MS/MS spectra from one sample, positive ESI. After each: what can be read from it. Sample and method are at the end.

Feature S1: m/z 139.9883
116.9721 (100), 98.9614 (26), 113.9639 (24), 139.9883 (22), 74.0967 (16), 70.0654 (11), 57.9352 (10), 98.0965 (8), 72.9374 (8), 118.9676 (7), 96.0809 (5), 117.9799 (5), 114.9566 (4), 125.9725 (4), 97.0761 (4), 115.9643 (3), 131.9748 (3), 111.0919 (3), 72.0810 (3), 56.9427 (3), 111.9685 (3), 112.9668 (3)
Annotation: Likely inorganic or metal-containing ion. Eluted at 315 s.

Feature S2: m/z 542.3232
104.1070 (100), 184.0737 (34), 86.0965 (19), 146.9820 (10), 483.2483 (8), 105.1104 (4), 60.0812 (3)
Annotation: Fragments: 184.0737 C5H15NO4P+, 104.1070 C5H14NO+, 86.0965 C5H12N+. Probably LPC 20:5, C28H48NO7P, as [M+H]+. Eluted at 303 s.

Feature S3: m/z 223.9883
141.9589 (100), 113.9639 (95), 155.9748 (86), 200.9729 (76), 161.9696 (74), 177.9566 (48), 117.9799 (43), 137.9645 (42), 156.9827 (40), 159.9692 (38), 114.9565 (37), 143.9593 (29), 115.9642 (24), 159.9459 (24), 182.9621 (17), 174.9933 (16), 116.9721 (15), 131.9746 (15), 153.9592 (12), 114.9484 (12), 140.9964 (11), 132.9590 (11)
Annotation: Likely inorganic or metal-containing ion. Eluted at 326 s.

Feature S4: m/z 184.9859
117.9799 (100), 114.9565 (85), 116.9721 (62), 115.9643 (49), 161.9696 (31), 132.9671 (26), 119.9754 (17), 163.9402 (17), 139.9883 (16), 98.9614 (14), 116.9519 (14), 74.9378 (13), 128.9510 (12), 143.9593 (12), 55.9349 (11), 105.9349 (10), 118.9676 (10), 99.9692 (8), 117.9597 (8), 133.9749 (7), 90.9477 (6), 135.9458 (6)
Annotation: Likely inorganic or metal-containing ion. Eluted at 302 s.

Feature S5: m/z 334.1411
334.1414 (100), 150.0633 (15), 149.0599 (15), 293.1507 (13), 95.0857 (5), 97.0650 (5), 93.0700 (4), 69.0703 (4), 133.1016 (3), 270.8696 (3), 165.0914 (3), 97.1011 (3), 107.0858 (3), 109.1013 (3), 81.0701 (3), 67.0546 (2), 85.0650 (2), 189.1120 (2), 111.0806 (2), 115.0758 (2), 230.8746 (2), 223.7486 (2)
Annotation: The ion is C19H21NNaO3+. Another ion of the same compound would help confirm this. Eluted at 299 s.

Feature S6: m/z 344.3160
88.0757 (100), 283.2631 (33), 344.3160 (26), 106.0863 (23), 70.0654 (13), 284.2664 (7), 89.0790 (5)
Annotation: Peaks explained: 283.2631 C18H35O2+, 106.0863 C4H12NO2+, 88.0757 C4H10NO+, 70.0654 C4H8N+. [M+H]+ of C20H41NO3; a weak lead is N,N-bis(2-hydroxyethyl)hexadecanamide, CCCCCCCCCCCCCCCC(=O)N(CCO)CCO or something close to it. Class: Fatty Acyls. Eluted at 327 s.
Ranked candidates for C20H41NO3 [M+H]+: N,N-bis(2-hydroxyethyl)hexadecanamide, CCCCCCCCCCCCCCCC(=O)N(CCO)CCO 0.66 | 2-(2-hydroxyethylamino)ethyl hexadecanoate, CCCCCCCCCCCCCCCC(=O)OCCNCCO (in silico) 0.04 | not listed 0.30

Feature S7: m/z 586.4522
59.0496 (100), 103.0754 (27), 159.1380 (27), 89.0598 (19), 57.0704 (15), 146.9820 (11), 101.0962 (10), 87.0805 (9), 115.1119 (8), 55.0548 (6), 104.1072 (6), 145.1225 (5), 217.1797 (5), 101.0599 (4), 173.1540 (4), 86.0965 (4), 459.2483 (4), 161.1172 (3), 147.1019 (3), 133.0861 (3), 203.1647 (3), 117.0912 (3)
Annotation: Main product ions: 159.1380 C9H19O2+, 103.0754 C5H11O2+, 59.0496 C3H7O+. C29H64NO10+; most likely C29H60O10 as [M+NH4]+. No structure assigned. Class: Organooxygen compounds. Eluted at 309 s.

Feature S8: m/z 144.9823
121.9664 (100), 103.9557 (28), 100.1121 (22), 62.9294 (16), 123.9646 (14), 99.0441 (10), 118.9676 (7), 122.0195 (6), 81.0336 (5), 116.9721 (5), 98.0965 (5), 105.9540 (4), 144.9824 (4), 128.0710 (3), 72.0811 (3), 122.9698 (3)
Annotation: Likely inorganic or metal-containing ion. Eluted at 318 s.

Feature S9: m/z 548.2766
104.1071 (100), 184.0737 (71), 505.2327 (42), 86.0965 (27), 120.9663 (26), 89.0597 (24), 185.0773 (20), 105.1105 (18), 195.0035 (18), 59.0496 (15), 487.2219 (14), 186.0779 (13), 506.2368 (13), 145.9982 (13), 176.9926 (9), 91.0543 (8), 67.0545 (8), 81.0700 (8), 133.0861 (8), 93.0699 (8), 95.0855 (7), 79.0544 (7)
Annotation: Probably LPE 22:6, C27H44NO7P, as [M+Na]+. A better scan would help confirm this. Eluted at 304 s.

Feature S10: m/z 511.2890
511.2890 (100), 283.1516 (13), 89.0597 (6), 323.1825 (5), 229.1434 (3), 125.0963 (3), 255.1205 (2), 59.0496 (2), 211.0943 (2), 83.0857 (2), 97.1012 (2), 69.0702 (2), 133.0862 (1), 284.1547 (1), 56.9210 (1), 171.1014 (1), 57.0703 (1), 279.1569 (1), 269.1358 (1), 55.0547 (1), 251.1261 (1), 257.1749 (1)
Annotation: C25H44NaO9+; most likely C25H44O9 as [M+Na]+. No structure assigned. Another ion of the same compound would help confirm this. Eluted at 294 s.

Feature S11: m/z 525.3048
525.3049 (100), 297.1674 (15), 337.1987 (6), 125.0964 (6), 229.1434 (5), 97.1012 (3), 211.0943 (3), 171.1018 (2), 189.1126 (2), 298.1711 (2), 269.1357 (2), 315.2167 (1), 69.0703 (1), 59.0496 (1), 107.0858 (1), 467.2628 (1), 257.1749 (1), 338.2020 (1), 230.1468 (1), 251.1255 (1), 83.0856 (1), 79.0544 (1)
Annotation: Ion formula probably C26H46NaO9+. Another ion of the same compound would help confirm this. Eluted at 306 s.

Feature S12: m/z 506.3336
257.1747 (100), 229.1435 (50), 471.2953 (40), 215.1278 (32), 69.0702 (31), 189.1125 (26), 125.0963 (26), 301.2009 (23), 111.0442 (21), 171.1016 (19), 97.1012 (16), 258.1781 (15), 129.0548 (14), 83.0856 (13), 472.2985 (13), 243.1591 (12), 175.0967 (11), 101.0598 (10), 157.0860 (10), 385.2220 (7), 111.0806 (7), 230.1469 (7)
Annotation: Main product ions: 471.2953 C25H43O8+, 257.1747 C14H25O4+, 229.1435 C12H21O4+, 215.1278 C11H19O4+, 189.1125 C9H17O4+, 69.0702 C5H9+. Ion formula probably C25H48NO9+. Eluted at 294 s.

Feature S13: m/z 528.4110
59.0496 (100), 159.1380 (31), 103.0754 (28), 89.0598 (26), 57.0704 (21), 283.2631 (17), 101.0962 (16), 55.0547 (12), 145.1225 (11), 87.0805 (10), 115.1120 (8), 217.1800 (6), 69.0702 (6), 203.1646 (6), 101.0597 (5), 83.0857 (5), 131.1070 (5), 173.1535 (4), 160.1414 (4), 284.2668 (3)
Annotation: C26H58NO9+; most likely C26H54O9 as [M+NH4]+. No structure assigned. Class: Organooxygen compounds. Eluted at 293 s.

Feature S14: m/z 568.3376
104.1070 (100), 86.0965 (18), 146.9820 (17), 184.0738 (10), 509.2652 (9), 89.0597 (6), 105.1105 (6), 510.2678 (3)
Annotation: Fragments: 509.2652 C25H43NaO7P+, 146.9820 C2H5NaO4P+, 104.1070 C5H14NO+, 86.0965 C5H12N+. C28H52NNaO7P+; most likely C28H52NO7P as [M+Na]+. No structure assigned. Class: Glycerophospholipids. Eluted at 315 s.

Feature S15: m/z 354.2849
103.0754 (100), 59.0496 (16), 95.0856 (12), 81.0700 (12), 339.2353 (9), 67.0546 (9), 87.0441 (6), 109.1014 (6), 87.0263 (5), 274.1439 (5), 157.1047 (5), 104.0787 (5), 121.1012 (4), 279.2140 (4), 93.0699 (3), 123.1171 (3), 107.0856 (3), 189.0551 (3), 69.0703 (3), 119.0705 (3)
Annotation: Main product ions: 103.0754 C5H11O2+, 95.0856 C7H11+, 87.0441 C4H7O2+, 81.0700 C6H9+, 67.0546 C5H7+, 59.0496 C3H7O+. Tentatively CCCCOCCOCCOCOCCOCCOCCCC (C17H36O6, [M+NH4]+). Eluted at 294 s.
Ranked candidates for C17H36O6 [M+NH4]+: CCCCOCCOCCOCOCCOCCOCCCC 0.52 | CC(C)COCCOCCOCOCCOCCOCC(C)C 0.06 | not listed 0.42

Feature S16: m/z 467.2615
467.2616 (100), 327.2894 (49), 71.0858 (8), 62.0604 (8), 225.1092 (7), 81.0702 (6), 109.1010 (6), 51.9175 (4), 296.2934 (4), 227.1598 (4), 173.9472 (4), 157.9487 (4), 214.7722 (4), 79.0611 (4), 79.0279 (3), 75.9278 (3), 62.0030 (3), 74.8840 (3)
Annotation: Ion formula probably C23H40NaO8+. Another ion of the same compound would help confirm this. Eluted at 321 s.

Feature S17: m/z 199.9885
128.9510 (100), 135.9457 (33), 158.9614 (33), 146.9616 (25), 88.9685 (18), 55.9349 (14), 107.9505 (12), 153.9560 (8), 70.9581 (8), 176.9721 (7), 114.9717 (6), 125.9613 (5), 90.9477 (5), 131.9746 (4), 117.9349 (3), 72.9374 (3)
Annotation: Likely inorganic or metal-containing ion. Eluted at 314 s.

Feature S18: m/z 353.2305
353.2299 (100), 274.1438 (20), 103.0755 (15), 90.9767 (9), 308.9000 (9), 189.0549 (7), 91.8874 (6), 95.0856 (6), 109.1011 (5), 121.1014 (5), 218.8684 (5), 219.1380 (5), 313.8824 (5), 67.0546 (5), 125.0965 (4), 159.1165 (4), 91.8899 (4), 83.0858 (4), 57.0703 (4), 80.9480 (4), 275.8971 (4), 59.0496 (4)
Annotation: Ion formula probably C18H34NaO5+. Another ion of the same compound would help confirm this. Eluted at 298 s.

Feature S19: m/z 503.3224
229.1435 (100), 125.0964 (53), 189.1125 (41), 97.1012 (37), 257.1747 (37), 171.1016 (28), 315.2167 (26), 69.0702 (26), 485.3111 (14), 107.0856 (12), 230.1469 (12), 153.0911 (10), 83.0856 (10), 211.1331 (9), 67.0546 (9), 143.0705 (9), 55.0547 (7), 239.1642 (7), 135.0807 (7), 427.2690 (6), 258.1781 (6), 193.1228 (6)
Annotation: Main product ions: 229.1435 C12H21O4+, 189.1125 C9H17O4+, 125.0964 C8H13O+, 97.1012 C7H13+. C26H47O9+; most likely C26H46O9 as [M+H]+. No structure assigned. Eluted at 306 s.

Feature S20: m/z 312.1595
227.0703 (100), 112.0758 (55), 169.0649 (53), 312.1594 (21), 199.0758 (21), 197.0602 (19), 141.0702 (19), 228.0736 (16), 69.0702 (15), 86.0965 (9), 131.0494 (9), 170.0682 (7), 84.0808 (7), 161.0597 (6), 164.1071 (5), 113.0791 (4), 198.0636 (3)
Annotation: Assigned ions: 227.0703 C14H11O3+, 112.0758 C6H10NO+. [M+H]+ of C19H21NO3, probably Piperettine, O=C(C=CC=CC=Cc1ccc2c(c1)OCO2)N1CCCCC1. Class: Benzodioxoles. Eluted at 299 s.
Ranked candidates for C19H21NO3 [M+H]+: Piperettine, O=C(C=CC=CC=Cc1ccc2c(c1)OCO2)N1CCCCC1 0.72 | not listed 0.28

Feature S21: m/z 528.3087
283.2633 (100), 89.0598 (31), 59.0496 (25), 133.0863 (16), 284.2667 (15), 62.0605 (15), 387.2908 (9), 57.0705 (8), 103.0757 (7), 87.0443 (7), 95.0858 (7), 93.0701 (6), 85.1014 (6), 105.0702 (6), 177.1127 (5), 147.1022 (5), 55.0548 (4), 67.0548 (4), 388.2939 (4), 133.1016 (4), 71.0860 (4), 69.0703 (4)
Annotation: Tentatively the lipid LPE 22:5 (C27H46NO7P, [M+H]+). A better scan would help confirm this. Eluted at 318 s.

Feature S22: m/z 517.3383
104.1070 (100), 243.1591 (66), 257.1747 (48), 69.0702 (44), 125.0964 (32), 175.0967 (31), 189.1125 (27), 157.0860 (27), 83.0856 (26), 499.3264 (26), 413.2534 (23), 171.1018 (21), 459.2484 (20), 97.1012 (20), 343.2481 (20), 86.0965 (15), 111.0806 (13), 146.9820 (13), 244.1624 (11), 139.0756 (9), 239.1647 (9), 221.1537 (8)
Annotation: Formula candidates: C28H45N4O5+ 0.34. Low-mass fragments fit 171.1018 C9H15O3+, 157.0860 C8H13O3+, 125.0964 C8H13O+, 104.1070 C5H14NO+, 97.1012 C7H13+, 86.0965 C5H12N+, 83.0856 C6H11+, 69.0702 C5H9+. Commonly read as 104.1070 (choline), though other structures fit. Eluted at 318 s.

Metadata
Species: Homo sapiens
Instrument: Q Exactive
Study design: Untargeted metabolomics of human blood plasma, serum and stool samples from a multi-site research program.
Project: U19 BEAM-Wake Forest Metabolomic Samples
Keywords: Serum, Plasma, Fecal
